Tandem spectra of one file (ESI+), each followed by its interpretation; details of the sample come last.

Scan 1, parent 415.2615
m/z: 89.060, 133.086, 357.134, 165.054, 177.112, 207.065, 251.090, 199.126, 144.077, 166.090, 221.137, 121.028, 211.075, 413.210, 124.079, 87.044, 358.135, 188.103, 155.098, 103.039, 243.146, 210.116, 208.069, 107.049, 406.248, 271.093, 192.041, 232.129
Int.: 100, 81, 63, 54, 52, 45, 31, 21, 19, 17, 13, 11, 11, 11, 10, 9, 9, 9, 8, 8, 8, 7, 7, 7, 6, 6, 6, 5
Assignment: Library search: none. Formula: undetermined. By mass alone: 133.086 C6H13O3+, 107.049 C7H7O+, 103.039 C4H7O3+, 89.060 C4H9O2+, 87.044 C4H7O2+. Possible markers: 133.086 (polyethylene glycol unit), 89.060 (polyethylene glycol unit). RT 3.3 min.

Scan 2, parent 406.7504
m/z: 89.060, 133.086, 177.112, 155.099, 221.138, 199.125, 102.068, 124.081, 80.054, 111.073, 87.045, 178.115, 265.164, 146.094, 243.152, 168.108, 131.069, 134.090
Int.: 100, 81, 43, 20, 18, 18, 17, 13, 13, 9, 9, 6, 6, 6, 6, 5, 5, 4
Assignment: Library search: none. Formula: undetermined. By mass alone: 133.086 C6H13O3+, 89.060 C4H9O2+. Possible markers: 133.086 (polyethylene glycol unit), 89.060 (polyethylene glycol unit). RT 3.3 min.

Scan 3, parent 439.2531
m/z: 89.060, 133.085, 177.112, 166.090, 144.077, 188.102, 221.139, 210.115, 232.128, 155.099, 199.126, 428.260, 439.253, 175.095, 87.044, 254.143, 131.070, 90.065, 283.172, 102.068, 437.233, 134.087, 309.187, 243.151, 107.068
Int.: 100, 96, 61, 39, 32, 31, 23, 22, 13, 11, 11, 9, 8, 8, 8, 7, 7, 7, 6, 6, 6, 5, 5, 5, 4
ann: C4H9O2+, C6H13O3+, C8H17O4+, -, -, -, C10H21O5+, -, -, -, -, -, C20H39O10+ precursor, -, C4H7O2+, -, C6H11O3+, -, -, -, -, -, -, -, -
Assignment: Best ion formula, uncertain: C20H39O10+. Another ion of the same compound would help confirm this. RT 3.3 min.

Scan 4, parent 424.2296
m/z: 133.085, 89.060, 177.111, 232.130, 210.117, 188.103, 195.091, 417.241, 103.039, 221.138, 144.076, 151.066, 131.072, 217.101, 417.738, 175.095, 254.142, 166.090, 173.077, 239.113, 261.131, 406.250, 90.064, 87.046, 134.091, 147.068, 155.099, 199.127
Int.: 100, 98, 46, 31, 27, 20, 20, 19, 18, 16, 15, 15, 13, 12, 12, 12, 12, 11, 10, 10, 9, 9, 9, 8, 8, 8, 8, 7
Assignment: Probably not a sample metabolite as such: magnesium adduct ion, MgC16H37N4O5Cl+. RT 3.3 min.

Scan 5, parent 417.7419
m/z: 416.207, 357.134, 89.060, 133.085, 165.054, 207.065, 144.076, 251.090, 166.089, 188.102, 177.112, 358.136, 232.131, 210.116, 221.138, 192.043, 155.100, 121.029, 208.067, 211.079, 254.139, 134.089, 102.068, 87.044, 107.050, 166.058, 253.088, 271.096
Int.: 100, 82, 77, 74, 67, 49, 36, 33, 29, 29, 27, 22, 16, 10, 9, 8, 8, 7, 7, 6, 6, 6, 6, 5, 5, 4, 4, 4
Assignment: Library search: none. Formula: undetermined. By mass alone: 144.076 C5H10N3O2+, 89.060 C4H9O2+. Possible markers: 89.060 (polyethylene glycol unit). RT 3.3 min.

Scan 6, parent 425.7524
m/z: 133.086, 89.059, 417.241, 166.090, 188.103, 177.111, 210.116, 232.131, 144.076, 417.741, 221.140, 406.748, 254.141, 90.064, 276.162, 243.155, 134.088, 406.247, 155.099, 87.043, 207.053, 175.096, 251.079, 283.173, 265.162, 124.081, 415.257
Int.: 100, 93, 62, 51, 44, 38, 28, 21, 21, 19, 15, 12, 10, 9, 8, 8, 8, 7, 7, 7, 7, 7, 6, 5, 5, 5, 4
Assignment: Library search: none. Formula: undetermined. By mass alone: 144.076 C5H10N3O2+, 133.086 C6H13O3+, 89.059 C4H9O2+. Possible markers: 133.086 (polyethylene glycol unit), 89.059 (polyethylene glycol unit). RT 3.3 min.

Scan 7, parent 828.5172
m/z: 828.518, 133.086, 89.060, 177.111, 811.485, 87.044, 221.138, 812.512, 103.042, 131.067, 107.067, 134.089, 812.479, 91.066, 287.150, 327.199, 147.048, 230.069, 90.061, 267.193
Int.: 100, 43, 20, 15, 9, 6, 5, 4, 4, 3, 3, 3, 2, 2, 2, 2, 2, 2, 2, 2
ann: C36H78NO19+ precursor, C6H13O3+, C4H9O2+, C8H17O4+, C36H75O19+, C4H7O2+, C10H21O5+, -, -, -, -, -, C35H74NO19+, -, -, C14H31O8+, -, -, -, C16H27O3+
Assignment: [M+NH4]+ of C36H74O19; best candidate, uncertain: OCCOCCOCCOCCOCCOCCOCCOCCOCCOCCOCCOCCOCCOCCOCCOCCOCCOCCO. Class: Organooxygen compounds. RT 3.3 min.
Candidates for C36H74O19 [M+NH4]+, with the chance of each: OCCOCCOCCOCCOCCOCCOCCOCCOCCOCCOCCOCCOCCOCCOCCOCCOCCOCCO: 61%; something else: 39%

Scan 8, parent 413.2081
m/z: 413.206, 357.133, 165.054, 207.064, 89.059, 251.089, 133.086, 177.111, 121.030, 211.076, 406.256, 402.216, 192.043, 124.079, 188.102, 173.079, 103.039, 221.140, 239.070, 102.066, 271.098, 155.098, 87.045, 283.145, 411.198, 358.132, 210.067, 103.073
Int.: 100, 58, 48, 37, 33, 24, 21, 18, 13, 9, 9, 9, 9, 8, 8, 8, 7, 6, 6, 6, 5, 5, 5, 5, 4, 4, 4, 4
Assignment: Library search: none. Formula: undetermined. By mass alone: 133.086 C6H13O3+, 103.039 C4H7O3+, 89.059 C4H9O2+. Possible markers: 133.086 (polyethylene glycol unit), 89.059 (polyethylene glycol unit). RT 3.3 min.

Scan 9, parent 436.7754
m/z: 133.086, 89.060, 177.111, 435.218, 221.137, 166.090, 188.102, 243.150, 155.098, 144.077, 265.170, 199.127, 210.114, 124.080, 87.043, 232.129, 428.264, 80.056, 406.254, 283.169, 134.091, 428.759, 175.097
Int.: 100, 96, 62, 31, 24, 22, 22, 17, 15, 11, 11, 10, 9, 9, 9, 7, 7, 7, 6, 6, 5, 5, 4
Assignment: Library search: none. Formula: undetermined. By mass alone: 133.086 C6H13O3+, 89.060 C4H9O2+, 87.043 C4H7O2+. Possible markers: 133.086 (polyethylene glycol unit), 89.060 (polyethylene glycol unit). RT 3.3 min.

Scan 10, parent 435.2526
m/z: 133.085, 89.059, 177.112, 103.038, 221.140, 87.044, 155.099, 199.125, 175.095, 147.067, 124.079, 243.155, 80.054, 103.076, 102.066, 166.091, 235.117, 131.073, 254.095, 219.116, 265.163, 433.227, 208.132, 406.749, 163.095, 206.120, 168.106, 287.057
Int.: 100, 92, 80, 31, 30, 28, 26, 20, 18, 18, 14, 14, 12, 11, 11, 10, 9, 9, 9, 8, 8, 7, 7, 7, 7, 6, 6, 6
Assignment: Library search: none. Formula: undetermined. By mass alone: 103.076 C5H11O2+, 103.038 C4H7O3+, 89.059 C4H9O2+, 87.044 C4H7O2+. Possible markers: 89.059 (polyethylene glycol unit). RT 3.4 min.

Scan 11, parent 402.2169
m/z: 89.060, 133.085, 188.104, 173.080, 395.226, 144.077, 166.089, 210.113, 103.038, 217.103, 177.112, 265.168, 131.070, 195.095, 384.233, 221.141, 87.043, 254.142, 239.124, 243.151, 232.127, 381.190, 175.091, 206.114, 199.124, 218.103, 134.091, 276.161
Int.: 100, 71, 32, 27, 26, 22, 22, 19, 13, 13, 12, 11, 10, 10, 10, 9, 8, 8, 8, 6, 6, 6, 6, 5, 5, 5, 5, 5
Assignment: Probably not a sample metabolite as such: magnesium adduct ion, MgC12H34N4O9+. RT 3.3 min.

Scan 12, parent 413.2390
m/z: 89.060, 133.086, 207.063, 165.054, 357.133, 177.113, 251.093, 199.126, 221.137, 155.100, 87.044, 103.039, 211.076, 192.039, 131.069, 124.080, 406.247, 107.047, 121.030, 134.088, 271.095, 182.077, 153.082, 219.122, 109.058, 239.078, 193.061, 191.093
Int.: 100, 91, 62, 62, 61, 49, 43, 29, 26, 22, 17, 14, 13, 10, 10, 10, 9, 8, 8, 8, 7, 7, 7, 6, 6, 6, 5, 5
ann: C4H9O2+, C6H13O3+, -, C9H9O3+, -, -, -, -, C10H21O5+, -, C4H7O2+, C4H7O3+, -, -, C6H11O3+, -, -, -, -, -, -, -, -, C10H19O5+, -, -, -, -
Assignment: Best ion formula, uncertain: C18H37O10+. A better scan would help confirm this. RT 3.3 min.
Candidates for C18H36O10 [M+H]+, with the chance of each: OCCOCCOCCOC=COCCOCCOCCOCCOCCO: 13%; something else: 87%

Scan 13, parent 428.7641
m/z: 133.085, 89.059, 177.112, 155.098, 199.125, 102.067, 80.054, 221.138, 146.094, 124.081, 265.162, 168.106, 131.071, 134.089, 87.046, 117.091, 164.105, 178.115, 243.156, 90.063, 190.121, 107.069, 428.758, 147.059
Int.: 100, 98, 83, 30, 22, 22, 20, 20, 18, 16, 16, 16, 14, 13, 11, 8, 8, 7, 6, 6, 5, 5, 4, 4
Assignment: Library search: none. Formula: undetermined. By mass alone: 117.091 C6H13O2+, 89.059 C4H9O2+. Possible markers: 89.059 (polyethylene glycol unit). RT 3.3 min.

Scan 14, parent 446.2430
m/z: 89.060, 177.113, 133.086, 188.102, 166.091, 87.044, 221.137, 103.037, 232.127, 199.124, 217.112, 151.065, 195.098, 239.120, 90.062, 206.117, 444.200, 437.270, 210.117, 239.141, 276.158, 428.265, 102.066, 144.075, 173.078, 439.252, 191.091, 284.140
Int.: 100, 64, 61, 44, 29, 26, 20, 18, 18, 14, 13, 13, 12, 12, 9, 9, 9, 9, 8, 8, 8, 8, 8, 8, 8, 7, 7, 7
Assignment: Probably not a sample metabolite as such: magnesium adduct ion, MgC14H38N4O10+. RT 3.4 min.

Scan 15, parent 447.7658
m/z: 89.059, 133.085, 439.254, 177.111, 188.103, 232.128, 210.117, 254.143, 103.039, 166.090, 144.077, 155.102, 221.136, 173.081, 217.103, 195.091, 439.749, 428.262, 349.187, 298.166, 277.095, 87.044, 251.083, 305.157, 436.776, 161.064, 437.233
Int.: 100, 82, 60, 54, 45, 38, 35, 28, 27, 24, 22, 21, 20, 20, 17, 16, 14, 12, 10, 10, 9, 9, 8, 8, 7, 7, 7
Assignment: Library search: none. Formula: undetermined. By mass alone: 103.039 C4H7O3+, 89.059 C4H9O2+, 87.044 C4H7O2+. Possible markers: 89.059 (polyethylene glycol unit). RT 3.3 min.

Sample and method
Organism: Homo sapiens
MS platform: maXis impact HD
Method: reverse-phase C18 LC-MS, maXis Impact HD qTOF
Material: stool (fecal swab)
Extract: 90% ethanol-water
Data set: American Gut Phase 1 - Metabolomics
